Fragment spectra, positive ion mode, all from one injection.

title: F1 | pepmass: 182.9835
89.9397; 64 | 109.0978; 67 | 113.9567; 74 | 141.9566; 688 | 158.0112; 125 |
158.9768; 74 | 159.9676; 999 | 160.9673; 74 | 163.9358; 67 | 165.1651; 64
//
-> Likely inorganic or metal-containing ion. Retention 115 s.

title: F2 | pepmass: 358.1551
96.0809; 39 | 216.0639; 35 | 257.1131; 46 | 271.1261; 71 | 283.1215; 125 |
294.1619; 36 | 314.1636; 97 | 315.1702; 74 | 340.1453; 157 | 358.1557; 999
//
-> The ion is C19H21FN3O3+. Retention 221 s.

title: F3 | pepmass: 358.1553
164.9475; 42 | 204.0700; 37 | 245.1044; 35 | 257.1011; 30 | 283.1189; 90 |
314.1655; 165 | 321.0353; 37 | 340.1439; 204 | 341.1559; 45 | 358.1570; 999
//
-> Precursor loses H2O to 340.1439. Formula candidates: C20H25NO3P+ (score 0.86, explains 40%). The first would be C20H24NO3P as [M+H]+. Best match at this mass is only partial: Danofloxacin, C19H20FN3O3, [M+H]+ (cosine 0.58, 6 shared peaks). Retention 224 s.

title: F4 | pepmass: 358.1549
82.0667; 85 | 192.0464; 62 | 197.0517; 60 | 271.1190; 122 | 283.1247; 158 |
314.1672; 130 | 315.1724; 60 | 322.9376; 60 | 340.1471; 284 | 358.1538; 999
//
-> The ion is C19H21FN3O3+. Retention 225 s.

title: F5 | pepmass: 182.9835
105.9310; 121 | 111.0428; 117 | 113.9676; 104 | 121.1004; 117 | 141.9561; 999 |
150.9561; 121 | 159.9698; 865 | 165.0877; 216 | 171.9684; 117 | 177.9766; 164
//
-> Likely inorganic or metal-containing ion. Retention 107 s.

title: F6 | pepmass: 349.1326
168.0654; 92 | 183.0911; 203 <C12H11N2+ from *c1cnccc1Nc1cccc(C)c1> | 198.0723; 54 | 264.0782; 999 <C12H14N3O2S+ from *NS(=O)(=O)c1cnccc1Nc1cccc(C)c1> | 265.0807; 165 |
290.0580; 219 <C13H12N3O3S+ from *C(=O)NS(=O)(=O)c1cnccc1Nc1cccc(C)c1> | 290.9491; 93 | 292.0623; 34 | 295.7062; 37 | 349.1338; 118 <precursor>
//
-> Likely Torasemide, Cc1cccc(Nc2ccncc2S(=O)(=O)NC(=O)NC(C)C)c1 (C16H20N4O3S, [M+H]+). Class: Pyridines and derivatives. A better scan would help confirm this. Retention 278 s.
Chance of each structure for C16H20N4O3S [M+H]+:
- 88% Torasemide, Cc1cccc(Nc2ccncc2S(=O)(=O)NC(=O)NC(C)C)c1
- 12% something else

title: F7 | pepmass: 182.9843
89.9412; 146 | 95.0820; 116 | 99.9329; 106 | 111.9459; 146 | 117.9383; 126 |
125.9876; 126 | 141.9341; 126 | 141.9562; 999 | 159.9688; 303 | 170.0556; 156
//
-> Likely inorganic or metal-containing ion. Retention 110 s.

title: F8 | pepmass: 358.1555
229.0750; 45 | 245.1085; 32 | 256.0621; 18 <C14H9FN2O2+•> | 283.1241; 67 | 314.1635; 83 <C18H21FN3O+ (CO2 lost)> |
315.1635; 43 | 340.1436; 132 <C19H19FN3O2+ (H2O lost)> | 341.1505; 20 <C19H20FN3O2+•> | 342.1589; 38 | 358.1548; 999 <precursor>
//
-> Tentatively Danofloxacin, CN1CC2CC1CN2c1cc2c(cc1F)c(=O)c(C(=O)O)cn2C1CC1 (C19H20FN3O3, [M+H]+). Retention 224 s.
Chance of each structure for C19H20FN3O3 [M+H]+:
- 58% Danofloxacin, CN1CC2CC1CN2c1cc2c(cc1F)c(=O)c(C(=O)O)cn2C1CC1
- 4% CCN1C=CN(c2cc3c(cc2F)c(=O)c(C(=O)O)cn3C2CC2)CC1 (in silico)
- 38% something else

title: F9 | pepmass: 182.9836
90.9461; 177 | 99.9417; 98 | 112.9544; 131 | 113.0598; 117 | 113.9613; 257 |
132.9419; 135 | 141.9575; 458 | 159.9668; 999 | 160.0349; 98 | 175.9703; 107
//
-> Likely inorganic or metal-containing ion. Retention 160 s.

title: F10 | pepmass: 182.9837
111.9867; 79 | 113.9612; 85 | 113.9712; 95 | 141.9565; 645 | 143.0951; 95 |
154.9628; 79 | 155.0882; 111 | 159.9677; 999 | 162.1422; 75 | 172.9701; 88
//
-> Likely inorganic or metal-containing ion. Retention 144 s.

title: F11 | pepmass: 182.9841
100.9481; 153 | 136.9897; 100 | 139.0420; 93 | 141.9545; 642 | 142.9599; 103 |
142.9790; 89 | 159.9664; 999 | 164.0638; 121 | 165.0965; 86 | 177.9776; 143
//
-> Likely inorganic or metal-containing ion. Retention 130 s.

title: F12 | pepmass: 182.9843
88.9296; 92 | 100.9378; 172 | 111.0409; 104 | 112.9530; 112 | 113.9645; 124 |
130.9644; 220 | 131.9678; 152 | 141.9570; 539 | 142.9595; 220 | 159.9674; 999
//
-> Likely inorganic or metal-containing ion. Retention 126 s.

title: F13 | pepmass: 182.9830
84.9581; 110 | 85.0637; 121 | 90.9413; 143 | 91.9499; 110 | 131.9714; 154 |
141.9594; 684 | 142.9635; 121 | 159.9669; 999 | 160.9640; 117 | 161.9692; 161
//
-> Likely inorganic or metal-containing ion. Retention 112 s.

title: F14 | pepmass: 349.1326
168.0694; 152 | 182.0781; 66 | 183.0907; 225 <C12H11N2+ from *c1cnccc1Nc1cccc(C)c1> | 230.0508; 62 | 264.0784; 999 <C12H14N3O2S+ from *NS(=O)(=O)c1cnccc1Nc1cccc(C)c1> |
265.0816; 279 | 280.9854; 70 | 290.0603; 197 | 290.9490; 74 | 349.1339; 126 <precursor>
//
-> Likely Torasemide, Cc1cccc(Nc2ccncc2S(=O)(=O)NC(=O)NC(C)C)c1 (C16H20N4O3S, [M+H]+). A better scan would help confirm this. Retention 283 s.
Chance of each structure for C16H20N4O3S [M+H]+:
- 88% Torasemide, Cc1cccc(Nc2ccncc2S(=O)(=O)NC(=O)NC(C)C)c1
- 12% something else

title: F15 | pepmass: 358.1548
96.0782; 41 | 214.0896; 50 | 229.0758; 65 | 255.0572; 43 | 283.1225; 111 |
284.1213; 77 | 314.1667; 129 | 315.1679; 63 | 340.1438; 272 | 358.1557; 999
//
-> Tentatively Danofloxacin, CN1CC2CC1CN2c1cc2c(cc1F)c(=O)c(C(=O)O)cn2C1CC1 (C19H20FN3O3, [M+H]+). Retention 223 s.

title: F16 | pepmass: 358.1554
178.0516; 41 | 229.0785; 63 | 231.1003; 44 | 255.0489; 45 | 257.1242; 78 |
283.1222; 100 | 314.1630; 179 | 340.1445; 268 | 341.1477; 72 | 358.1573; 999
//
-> Precursor loses CO2 to 314.1630, C2H5NO2 to 283.1222. Formula candidates: C19H21FN3O3+ (score 0.38, explains 52%); C17H25N3NaO2S+ (score 0.14, explains 71%). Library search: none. Retention 223 s.

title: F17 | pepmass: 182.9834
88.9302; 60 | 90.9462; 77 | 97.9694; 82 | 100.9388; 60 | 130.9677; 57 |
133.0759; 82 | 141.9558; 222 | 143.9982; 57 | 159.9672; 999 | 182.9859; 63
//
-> Likely inorganic or metal-containing ion. Retention 115 s.

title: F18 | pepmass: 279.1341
101.0544; 80 | 130.9747; 55 | 147.0908; 999 <C9H11N2+ (C5H8O4 lost)> | 148.0935; 150 | 176.0149; 40 |
201.0057; 95 | 249.9963; 84 | 252.9385; 121 | 261.1851; 66 | 279.1311; 768 <precursor>
//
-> Tentatively alpha-ribazole, Cc1cc2ncn(C3OC(CO)C(O)C3O)c2cc1C (C14H18N2O4, [M+H]+). Retention 182 s.
Chance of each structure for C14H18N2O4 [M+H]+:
- 53% alpha-ribazole, Cc1cc2ncn(C3OC(CO)C(O)C3O)c2cc1C
- 47% something else

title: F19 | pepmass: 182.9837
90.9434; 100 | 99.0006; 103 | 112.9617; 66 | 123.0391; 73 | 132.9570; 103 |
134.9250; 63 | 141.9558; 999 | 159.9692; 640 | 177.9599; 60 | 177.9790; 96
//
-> Likely inorganic or metal-containing ion. Retention 135 s.

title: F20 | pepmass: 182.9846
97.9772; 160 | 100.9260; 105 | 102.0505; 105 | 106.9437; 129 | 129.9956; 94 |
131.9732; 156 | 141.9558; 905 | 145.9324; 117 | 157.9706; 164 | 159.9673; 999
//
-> Likely inorganic or metal-containing ion. Retention 132 s.

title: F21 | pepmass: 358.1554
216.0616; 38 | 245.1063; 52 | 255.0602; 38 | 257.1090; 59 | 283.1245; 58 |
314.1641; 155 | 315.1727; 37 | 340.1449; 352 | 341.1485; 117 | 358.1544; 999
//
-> Tentatively Danofloxacin, CN1CC2CC1CN2c1cc2c(cc1F)c(=O)c(C(=O)O)cn2C1CC1 (C19H20FN3O3, [M+H]+). Retention 221 s.

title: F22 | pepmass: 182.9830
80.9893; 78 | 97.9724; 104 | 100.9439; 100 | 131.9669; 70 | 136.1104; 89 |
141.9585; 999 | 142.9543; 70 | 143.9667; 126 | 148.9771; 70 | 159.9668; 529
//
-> Likely inorganic or metal-containing ion. Retention 140 s.

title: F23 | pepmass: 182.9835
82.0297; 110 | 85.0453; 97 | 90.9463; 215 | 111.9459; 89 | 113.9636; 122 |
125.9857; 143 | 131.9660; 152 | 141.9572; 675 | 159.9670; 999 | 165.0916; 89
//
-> Likely inorganic or metal-containing ion. Retention 114 s.

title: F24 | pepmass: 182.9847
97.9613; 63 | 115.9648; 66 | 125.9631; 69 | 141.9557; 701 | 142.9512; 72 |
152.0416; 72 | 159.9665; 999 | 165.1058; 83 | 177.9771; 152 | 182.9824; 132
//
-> Likely inorganic or metal-containing ion. Retention 142 s.

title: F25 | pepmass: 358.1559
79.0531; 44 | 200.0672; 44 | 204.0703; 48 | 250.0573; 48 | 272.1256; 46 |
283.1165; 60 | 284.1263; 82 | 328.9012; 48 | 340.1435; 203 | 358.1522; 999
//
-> Tentatively Danofloxacin, CN1CC2CC1CN2c1cc2c(cc1F)c(=O)c(C(=O)O)cn2C1CC1 (C19H20FN3O3, [M+H]+). Retention 227 s.

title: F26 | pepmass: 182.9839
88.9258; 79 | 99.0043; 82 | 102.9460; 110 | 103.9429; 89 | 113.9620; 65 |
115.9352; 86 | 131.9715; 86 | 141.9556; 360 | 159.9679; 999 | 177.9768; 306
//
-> Likely inorganic or metal-containing ion. Retention 104 s.

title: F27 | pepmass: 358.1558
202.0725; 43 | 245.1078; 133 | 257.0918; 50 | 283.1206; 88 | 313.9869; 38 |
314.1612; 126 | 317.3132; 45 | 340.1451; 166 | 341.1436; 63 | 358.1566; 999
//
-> Formula: undetermined. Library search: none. Retention 216 s.

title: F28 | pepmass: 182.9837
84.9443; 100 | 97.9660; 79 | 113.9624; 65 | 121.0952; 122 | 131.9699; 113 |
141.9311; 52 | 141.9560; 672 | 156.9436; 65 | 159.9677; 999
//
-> Likely inorganic or metal-containing ion. Retention 129 s.

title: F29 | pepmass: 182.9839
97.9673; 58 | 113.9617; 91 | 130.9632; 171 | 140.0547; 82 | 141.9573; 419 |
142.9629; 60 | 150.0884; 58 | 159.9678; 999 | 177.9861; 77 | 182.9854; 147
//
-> Likely inorganic or metal-containing ion. Retention 124 s.

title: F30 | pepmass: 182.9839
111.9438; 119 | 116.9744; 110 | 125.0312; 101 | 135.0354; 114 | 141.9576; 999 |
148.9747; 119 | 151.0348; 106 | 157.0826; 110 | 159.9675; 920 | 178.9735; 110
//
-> Likely inorganic or metal-containing ion. Retention 110 s.

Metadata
Acquired on: maXis
Sample metadata: material: brefeldin A; method: maXis; run type: standard
Dataset: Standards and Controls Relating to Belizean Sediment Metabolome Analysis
Tags: Sediment metabolome
